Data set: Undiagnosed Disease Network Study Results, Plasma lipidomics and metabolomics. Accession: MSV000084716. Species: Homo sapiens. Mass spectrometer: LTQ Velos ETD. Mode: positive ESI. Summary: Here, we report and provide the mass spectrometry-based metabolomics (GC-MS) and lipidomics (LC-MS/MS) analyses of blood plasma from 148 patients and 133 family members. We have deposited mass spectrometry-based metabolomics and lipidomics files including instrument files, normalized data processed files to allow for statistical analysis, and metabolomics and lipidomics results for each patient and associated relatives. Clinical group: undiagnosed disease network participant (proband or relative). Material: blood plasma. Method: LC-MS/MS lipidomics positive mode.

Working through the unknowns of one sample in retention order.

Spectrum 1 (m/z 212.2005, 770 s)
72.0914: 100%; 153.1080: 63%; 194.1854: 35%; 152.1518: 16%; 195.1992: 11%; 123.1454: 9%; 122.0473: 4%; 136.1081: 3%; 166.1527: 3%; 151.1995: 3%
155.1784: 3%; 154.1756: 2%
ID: Ion formula probably C13H26NO+. A better scan would help confirm this. Some main peaks are unassigned, so the spectrum may be mixed.

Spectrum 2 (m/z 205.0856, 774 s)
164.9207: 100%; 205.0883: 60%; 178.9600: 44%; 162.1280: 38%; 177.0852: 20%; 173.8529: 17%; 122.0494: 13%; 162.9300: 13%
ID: Reads as inorganic or metal-containing ion. Estimated probability 0.80.

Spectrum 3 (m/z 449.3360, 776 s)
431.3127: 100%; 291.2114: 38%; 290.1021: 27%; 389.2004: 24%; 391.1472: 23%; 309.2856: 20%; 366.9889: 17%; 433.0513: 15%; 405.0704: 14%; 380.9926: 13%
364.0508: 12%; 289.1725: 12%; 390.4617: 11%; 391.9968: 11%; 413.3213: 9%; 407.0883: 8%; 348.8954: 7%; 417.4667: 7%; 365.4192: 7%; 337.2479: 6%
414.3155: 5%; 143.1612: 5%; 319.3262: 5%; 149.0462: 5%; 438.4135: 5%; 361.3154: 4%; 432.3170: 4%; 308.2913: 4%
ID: Ion formula probably C26H45N2O4+. A better scan would help confirm this. Some main peaks are unassigned, so the spectrum may be mixed.
